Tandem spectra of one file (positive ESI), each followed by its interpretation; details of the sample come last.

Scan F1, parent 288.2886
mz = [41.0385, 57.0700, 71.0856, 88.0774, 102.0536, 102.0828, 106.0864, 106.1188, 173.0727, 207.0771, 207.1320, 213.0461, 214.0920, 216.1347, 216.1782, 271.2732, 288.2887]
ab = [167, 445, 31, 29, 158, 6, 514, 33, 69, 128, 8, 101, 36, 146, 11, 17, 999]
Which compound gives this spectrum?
Composition C17H38NO2+; not identified further.
Structure candidates for C17H34O2 [M+NH4]+, most likely first: Methyl hexadecanoate, CCCCCCCCCCCCCCCC(=O)OC 30%; FA 17:0, CCCCCCCCCCCCCCCCC(=O)O 12%; none of these 58%
Assigned peaks: 41.0385 = C3H5+; 57.0700 = C4H9+; 71.0856 = C5H11+; 106.0864 = C4H12NO2+; 288.2887 = C17H38NO2+ precursor

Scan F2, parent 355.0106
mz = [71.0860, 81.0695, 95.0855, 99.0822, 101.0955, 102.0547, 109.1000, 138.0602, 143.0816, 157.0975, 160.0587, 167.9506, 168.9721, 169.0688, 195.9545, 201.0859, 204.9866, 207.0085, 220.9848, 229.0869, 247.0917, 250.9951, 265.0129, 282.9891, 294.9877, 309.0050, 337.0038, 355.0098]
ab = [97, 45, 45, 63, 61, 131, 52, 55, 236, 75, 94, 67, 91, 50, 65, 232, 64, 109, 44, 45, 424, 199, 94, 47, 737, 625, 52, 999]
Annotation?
Neutral losses: CH2O2 to 309.0050. Low-mass fragments fit 102.0547 C4H8NO2+, 95.0855 C7H11+, 81.0695 C6H9+, 71.0860 C5H11+. No formula scored well. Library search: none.

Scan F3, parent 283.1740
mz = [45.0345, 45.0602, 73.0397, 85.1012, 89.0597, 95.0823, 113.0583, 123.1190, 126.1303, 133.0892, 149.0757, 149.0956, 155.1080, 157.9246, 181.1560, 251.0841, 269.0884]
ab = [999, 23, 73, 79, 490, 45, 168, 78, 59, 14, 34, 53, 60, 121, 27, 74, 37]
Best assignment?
Ranked ion formulas (unconfirmed): C12H27O7+ (score 0.54, explains 42%). The first would be C12H26O7 as [M+H]+. If C12H27O7+: fragment formulas: 149.0956 C10H13O+, 89.0597 C4H9O2+, 85.1012 C6H13+, 45.0345 C2H5O+. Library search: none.

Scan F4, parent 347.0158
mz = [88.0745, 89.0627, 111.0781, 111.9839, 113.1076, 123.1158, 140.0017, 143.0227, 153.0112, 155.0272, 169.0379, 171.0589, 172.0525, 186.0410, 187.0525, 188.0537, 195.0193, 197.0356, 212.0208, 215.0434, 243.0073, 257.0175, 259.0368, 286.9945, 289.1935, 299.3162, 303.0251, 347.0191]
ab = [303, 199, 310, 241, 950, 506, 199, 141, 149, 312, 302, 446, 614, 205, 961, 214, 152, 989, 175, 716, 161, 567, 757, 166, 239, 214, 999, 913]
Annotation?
Neutral losses: CO2 to 303.0251, C2H4O2 to 286.9945. Low-mass fragments fit 113.1076 C6H13N2+, 88.0745 C4H10NO+. Ranked ion formulas (unconfirmed): C9H14N2NaO7P2+ (score 0.09, explains 79%). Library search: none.

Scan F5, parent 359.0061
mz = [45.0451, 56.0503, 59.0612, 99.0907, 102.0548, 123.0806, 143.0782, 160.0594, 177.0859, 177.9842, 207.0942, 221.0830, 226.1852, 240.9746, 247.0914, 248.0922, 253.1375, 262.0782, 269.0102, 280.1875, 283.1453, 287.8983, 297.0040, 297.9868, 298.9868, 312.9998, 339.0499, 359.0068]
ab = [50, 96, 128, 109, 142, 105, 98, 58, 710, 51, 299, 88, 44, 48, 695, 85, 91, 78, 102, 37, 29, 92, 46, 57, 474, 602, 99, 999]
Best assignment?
Neutral losses: CH2O2 to 312.9998, C2H4O2 to 298.9868. Low-mass fragments fit 123.0806 C8H11O+, 102.0548 C4H8NO2+, 99.0907 C5H11N2+, 59.0612 C2H7N2+, 56.0503 C3H6N+. No formula scored well. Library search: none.

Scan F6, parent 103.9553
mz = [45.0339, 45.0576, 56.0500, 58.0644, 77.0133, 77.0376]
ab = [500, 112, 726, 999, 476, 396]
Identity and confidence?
No formula scored well. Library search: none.

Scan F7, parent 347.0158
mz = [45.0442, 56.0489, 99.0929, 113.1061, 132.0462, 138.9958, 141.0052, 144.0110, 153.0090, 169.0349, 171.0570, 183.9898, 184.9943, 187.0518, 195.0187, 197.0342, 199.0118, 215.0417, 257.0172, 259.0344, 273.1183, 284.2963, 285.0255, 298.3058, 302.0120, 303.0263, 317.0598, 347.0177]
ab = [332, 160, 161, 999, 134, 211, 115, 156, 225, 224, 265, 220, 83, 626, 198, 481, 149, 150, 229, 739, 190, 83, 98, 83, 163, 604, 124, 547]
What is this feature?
Neutral losses: CO2 to 303.0263. Low-mass fragments fit 113.1061 C6H13N2+, 56.0489 C3H6N+. No formula scored well. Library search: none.

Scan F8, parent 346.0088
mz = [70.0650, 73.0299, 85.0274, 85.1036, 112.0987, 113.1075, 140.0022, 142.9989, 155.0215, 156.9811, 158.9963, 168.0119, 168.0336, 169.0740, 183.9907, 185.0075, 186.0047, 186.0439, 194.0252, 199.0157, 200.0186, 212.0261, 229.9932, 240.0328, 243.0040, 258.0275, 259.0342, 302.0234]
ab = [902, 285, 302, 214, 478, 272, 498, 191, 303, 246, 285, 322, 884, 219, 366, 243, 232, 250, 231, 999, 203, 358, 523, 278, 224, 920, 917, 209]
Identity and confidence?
Low-mass fragments fit 113.1075 C6H13N2+, 70.0650 C4H8N+. No formula scored well. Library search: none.

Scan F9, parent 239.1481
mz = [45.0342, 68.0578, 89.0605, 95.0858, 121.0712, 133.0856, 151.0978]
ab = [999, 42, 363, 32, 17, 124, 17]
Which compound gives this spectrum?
Tentatively pentaethylene glycol, OCCOCCOCCOCCOCCO (C10H22O6, [M+H]+).
Structure candidates for C10H22O6 [M+H]+, most likely first: pentaethylene glycol, OCCOCCOCCOCCOCCO 66%; none of these 34%
Assigned peaks: 45.0342 = C2H5O+; 89.0605 = C4H9O2+; 133.0856 = C6H13O3+

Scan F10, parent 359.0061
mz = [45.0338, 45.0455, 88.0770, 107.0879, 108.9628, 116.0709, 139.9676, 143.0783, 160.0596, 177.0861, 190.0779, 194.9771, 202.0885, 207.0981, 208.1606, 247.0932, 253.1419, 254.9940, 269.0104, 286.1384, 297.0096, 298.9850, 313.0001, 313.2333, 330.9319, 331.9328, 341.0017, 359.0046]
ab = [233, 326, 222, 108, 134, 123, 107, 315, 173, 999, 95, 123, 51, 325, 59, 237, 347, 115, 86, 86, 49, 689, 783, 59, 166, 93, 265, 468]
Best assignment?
Neutral losses: CH2O2 to 313.0001, C2H4O2 to 298.9850. Low-mass fragments fit 116.0709 C5H10NO2+, 45.0338 C2H5O+. No formula scored well. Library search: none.

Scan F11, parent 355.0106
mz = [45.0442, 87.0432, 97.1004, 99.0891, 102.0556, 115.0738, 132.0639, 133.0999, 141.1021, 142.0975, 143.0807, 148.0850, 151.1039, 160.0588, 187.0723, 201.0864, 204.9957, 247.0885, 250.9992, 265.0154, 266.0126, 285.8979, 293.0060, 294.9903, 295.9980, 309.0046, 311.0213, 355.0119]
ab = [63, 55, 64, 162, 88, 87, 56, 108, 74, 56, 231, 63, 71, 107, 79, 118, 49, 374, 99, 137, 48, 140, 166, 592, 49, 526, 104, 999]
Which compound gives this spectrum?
Neutral losses: CO2 to 311.0213, CH2O2 to 309.0046, C2H4O2 to 294.9903. Low-mass fragments fit 143.0807 C6H11N2O2+, 102.0556 C4H8NO2+, 97.1004 C7H13+, 87.0432 C4H7O2+. No formula scored well. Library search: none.

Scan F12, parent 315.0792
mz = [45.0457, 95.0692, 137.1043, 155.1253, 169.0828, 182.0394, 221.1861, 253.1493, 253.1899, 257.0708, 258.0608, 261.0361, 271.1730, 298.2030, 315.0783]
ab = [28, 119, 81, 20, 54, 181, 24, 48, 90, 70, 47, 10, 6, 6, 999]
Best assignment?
Ion formula probably C10H16N2NaO8+.

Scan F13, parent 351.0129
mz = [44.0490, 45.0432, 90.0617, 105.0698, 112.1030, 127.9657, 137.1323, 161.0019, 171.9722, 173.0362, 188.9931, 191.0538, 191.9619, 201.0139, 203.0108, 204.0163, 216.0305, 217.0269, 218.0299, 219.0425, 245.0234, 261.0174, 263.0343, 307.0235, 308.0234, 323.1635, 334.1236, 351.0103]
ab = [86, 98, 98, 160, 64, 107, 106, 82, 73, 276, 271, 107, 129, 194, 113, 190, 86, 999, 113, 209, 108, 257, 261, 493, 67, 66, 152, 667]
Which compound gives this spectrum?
Neutral losses: CO2 to 307.0235. Low-mass fragments fit 137.1323 C10H17+, 105.0698 C8H9+, 44.0490 C2H6N+. No formula scored well. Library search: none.

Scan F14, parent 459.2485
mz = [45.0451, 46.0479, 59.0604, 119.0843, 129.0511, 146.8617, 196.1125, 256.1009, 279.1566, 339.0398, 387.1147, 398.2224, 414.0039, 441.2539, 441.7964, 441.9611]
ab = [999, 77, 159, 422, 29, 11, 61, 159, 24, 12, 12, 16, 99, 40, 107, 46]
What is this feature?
Low-mass fragments fit 59.0604 C2H7N2+. Ranked ion formulas (unconfirmed): C26H31N6O2+ (score 0.08, explains 65%). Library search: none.

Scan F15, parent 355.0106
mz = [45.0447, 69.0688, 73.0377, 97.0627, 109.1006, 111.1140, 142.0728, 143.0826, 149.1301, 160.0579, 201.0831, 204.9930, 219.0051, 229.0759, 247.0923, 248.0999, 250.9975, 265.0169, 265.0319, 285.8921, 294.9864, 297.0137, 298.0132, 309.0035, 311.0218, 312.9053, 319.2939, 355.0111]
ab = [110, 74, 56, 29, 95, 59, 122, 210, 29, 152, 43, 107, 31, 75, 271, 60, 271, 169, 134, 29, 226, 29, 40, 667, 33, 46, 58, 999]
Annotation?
Low-mass fragments fit 109.1006 C8H13+, 69.0688 C5H9+. No formula scored well. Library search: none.

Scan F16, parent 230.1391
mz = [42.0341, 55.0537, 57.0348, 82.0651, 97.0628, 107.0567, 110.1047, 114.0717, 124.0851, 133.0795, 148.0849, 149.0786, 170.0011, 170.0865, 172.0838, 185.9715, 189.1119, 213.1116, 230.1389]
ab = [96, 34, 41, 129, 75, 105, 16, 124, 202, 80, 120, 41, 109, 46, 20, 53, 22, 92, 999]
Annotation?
Ion formula probably C12H16N5+. The call may need more than this one scan.

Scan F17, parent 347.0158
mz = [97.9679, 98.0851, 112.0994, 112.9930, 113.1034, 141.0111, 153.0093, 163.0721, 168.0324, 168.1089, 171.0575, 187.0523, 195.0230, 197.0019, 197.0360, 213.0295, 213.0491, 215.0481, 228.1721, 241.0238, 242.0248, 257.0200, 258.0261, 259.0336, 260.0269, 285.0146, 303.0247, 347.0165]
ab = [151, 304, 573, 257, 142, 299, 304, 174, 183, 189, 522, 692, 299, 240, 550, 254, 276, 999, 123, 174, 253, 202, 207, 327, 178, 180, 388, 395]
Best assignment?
Neutral losses: CO2 to 303.0247. No formula scored well. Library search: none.

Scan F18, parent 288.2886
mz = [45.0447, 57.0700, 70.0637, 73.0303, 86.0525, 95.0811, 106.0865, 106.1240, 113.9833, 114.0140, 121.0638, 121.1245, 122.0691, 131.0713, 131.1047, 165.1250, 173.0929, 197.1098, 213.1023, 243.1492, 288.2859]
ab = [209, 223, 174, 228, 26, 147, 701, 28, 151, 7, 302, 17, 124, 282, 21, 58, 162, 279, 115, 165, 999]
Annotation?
Low-mass fragments fit 106.0865 C4H12NO2+, 57.0700 C4H9+. No formula scored well. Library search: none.

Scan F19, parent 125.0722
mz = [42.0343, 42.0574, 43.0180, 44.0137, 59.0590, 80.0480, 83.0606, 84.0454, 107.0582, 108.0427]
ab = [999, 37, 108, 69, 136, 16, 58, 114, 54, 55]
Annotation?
Ion C6H9N2O+, likely [M+H]+ of C6H8N2O; structure open.
Structure candidates for C6H8N2O [M+H]+, most likely first: 2,4-dimethyl-1H-pyrimidin-6-one, Cc1cc(=O)[nH]c(C)n1 14%; 2,5-dimethyl-5H-pyrimidin-4-one, CC1=NC(=O)C(C)C=N1 9%; 5-methyl-7,7a-dihydroimidazo[5,1-b][1,3]oxazole, CC1=NCC2OC=CN12 6%; 7-methyl-1,4-dihydro-1,4-diazepin-5-one, CC1=CC(=O)NC=CN1 5%; none of these 66%
Assigned peaks: 42.0343 = C2H4N+; 43.0180 = C2H3O+; 44.0137 = CH2NO+; 83.0606 = C4H7N2+; 84.0454 = C4H6NO+

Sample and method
Source: Homo sapiens
Acquired on: 6545 Q-TOF LC/MS
Study: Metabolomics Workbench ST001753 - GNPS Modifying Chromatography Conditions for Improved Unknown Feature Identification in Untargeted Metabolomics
Tags: GNPS
